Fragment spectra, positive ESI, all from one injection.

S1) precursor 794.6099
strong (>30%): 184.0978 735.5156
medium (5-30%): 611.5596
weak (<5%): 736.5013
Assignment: Best ion formula, uncertain: C46H85NO7P+. This scan alone may not settle the call. Eluted at 20.0 min.

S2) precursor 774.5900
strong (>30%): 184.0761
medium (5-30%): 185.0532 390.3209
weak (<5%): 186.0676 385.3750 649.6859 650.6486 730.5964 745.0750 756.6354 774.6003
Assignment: Best ion formula, uncertain: C43H83NO8P+. Eluted at 20.0 min.

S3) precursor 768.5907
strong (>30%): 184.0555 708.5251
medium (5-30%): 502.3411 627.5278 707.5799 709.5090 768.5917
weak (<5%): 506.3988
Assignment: Best ion formula, uncertain: C44H83NO7P+. This scan alone may not settle the call. Some main peaks are unassigned, so the spectrum may be mixed. Eluted at 20.2 min.

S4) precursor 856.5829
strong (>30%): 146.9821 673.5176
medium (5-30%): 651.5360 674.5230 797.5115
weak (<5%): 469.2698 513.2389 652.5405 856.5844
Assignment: A weak lead: PC 40:6, C48H84NO8P, [M+Na]+. Eluted at 20.2 min.
Annotated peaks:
m/z 856.5844 C48H84NNaO8P+ (precursor)
m/z 797.5115 C45H75NaO8P+ (C3H9N lost)
m/z 651.5360 C43H71O4+
m/z 513.2389 C27H39NaO6P+
m/z 146.9821 C2H5NaO4P+

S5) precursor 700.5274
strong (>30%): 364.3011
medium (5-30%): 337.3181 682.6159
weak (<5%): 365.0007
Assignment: Likely the lipid PE 34:1 (C39H76NO8P, [M+H-H2O]+). This scan alone may not settle the call. Eluted at 20.5 min.
Annotated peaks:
m/z 364.3011 C26H38N+

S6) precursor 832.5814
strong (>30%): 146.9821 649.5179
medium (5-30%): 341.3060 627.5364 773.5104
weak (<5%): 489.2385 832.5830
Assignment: A weak lead: PC 38:4, C46H84NO8P, [M+Na]+. Eluted at 20.6 min.
Annotated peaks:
m/z 832.5830 C46H84NNaO8P+ (precursor)
m/z 773.5104 C43H75NaO8P+ (C3H9N lost)
m/z 627.5364 C41H71O4+
m/z 489.2385 C25H39NaO6P+
m/z 341.3060 C21H41O3+
m/z 146.9821 C2H5NaO4P+

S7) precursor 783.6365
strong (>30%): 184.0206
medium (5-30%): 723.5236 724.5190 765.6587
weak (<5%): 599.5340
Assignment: Best ion formula, uncertain: C45H88N2O6P+. This scan alone may not settle the call. Some main peaks are unassigned, so the spectrum may be mixed. Eluted at 20.8 min.

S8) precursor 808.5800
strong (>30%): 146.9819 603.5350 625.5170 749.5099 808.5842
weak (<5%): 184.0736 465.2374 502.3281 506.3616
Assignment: Best ion formula, uncertain: C44H84NNaO8P+. Class: Glycerophospholipids. Eluted at 20.8 min.
Annotated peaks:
m/z 808.5842 C44H84NNaO8P+ (precursor)
m/z 749.5099 C41H75NaO8P+ (C3H9N lost)
m/z 146.9819 C2H5NaO4P+

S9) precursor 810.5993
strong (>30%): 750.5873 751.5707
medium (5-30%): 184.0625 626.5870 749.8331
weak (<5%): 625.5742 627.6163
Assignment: Ion formula C46H85NO8P+; adduct and structure open. This scan alone may not settle the call. Eluted at 20.9 min.

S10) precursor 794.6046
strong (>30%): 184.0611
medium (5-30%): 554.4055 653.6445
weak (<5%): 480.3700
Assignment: A weak lead: PC 38:3, C46H86NO8P, [M+H-H2O]+. Eluted at 21.0 min.
Annotated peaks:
m/z 184.0611 C8H10NO4+

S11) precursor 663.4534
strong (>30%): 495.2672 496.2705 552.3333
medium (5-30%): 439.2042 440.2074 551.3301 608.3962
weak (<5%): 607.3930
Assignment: Likely Tris(2,4-di-tert-butylphenyl)phosphate, CC(C)(C)c1ccc(OP(=O)(Oc2ccc(C(C)(C)C)cc2C(C)(C)C)Oc2ccc(C(C)(C)C)cc2C(C)(C)C)c(C(C)(C)C)c1 (C42H63O4P, [M+H]+). Eluted at 21.1 min.

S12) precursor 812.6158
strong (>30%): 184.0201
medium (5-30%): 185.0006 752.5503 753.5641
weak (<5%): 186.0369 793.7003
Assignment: Ion formula C46H87NO8P+; adduct and structure open. This scan alone may not settle the call. Eluted at 21.1 min.

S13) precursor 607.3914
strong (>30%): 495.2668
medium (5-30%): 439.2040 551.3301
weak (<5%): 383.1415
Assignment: Ion C38H56O4P+, likely [M+H]+ of C38H55O4P; structure open. Class: Organic phosphoric acids and derivatives. Eluted at 21.2 min.
Structure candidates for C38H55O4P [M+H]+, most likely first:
CC(C)(C)c1ccc(OP(=O)(Oc2ccc(C(C)(C)C)cc2C(C)(C)C)Oc2ccc(C(C)(C)C)cc2C(C)(C)C)cc1 (in silico) 0.16
(2-tert-butylphenyl) bis(2,4-ditert-butylphenyl) phosphate, CC(C)(C)c1ccc(OP(=O)(Oc2ccccc2C(C)(C)C)Oc2ccc(C(C)(C)C)cc2C(C)(C)C)c(C(C)(C)C)c1 0.04
other 0.80
Annotated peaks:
m/z 551.3301 C34H48O4P+ (C4H8 lost)
m/z 495.2668 C30H40O4P+
m/z 439.2040 C26H32O4P+

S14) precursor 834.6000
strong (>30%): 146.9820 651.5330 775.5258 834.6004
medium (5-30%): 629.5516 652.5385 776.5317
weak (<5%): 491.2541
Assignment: Best ion formula, uncertain: C46H86NNaO8P+. Class: Glycerophospholipids. Eluted at 21.3 min.
Annotated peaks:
m/z 834.6004 C46H86NNaO8P+ (precursor)
m/z 775.5258 C43H77NaO8P+ (C3H9N lost)
m/z 629.5516 C41H73O4+
m/z 146.9820 C2H5NaO4P+

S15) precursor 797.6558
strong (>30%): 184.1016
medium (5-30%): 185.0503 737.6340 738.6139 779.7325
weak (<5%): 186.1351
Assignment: A weak lead: SM 41:3;O2, C46H89N2O6P, [M+H]+. This scan alone may not settle the call. Eluted at 21.5 min.
Annotated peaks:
m/z 738.6139 C44H85NO5P+ (C2H5NO lost)
m/z 737.6340 C44H86N2O4P+ (C2H4O2 lost)

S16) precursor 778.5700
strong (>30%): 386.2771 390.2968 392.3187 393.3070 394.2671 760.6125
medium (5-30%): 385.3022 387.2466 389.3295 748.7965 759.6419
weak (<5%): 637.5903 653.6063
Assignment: Best ion formula, uncertain: C45H81NO7P+. This scan alone may not settle the call. Eluted at 21.5 min.

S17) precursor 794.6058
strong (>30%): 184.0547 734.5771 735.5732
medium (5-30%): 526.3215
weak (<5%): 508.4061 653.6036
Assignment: Best ion formula, uncertain: C46H85NO7P+. This scan alone may not settle the call. Some main peaks are unassigned, so the spectrum may be mixed. Eluted at 21.6 min.

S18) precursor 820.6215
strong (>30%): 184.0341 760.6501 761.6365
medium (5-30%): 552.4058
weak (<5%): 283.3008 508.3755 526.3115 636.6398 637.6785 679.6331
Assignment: Best ion formula, uncertain: C48H87NO7P+. This scan alone may not settle the call. Eluted at 21.6 min.

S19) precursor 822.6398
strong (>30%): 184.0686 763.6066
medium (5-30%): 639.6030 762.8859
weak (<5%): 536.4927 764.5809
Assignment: Best ion formula, uncertain: C48H89NO7P+. This scan alone may not settle the call. Eluted at 21.7 min.

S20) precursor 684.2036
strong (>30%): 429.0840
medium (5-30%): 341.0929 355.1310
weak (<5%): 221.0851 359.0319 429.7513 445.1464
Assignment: Likely siloxane background ion. This scan alone may not settle the call. Eluted at 21.7 min.

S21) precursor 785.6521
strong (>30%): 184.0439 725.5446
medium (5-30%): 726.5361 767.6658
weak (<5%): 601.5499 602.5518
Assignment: Likely the lipid SM 40:2;O2 (C45H89N2O6P, [M+H]+). Eluted at 21.9 min.

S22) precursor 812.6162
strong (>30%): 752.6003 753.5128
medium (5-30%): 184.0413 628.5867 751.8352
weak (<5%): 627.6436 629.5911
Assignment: Best ion formula, uncertain: C46H87NO8P+. This scan alone may not settle the call. Eluted at 21.9 min.

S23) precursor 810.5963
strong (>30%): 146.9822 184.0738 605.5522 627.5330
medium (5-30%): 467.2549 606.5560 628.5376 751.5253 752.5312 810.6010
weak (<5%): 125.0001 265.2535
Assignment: Ion formula C44H86NNaO8P+; adduct and structure open. This scan alone may not settle the call. Eluted at 22.0 min.
Annotated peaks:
m/z 810.6010 C44H86NNaO8P+ (precursor)
m/z 751.5253 C41H77NaO8P+ (C3H9N lost)
m/z 605.5522 C39H73O4+
m/z 467.2549 C23H41NaO6P+
m/z 146.9822 C2H5NaO4P+

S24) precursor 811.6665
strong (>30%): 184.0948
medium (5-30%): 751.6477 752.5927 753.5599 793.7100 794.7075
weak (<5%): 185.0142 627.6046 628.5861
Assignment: Ion formula C47H92N2O6P+; adduct and structure open. This scan alone may not settle the call. Eluted at 22.1 min.

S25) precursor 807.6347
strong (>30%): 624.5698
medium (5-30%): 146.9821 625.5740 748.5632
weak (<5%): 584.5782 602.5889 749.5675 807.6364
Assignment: A weak lead: SM 40:2;O2, C45H89N2O6P, [M+Na]+. Eluted at 22.2 min.
Annotated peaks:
m/z 807.6364 C45H89N2NaO6P+ (precursor)
m/z 748.5632 C42H80NNaO6P+ (C3H9N lost)
m/z 146.9821 C2H5NaO4P+

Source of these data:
Instrument: LTQ Velos ETD
Sample: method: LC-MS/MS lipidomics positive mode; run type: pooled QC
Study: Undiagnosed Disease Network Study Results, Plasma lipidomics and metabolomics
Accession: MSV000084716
